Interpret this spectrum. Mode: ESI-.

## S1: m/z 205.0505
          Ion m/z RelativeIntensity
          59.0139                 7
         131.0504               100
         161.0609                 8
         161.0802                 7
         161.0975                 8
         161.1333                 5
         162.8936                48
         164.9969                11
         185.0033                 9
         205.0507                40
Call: C11H9O4-; most likely C11H10O4 as [M-H]-. No structure assigned. Estimated probability 0.76.
Annotated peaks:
  59.0139 C2H3O2-
  131.0504 C9H7O-
  161.0609 C10H9O2-
  205.0507 C11H9O4- precursor
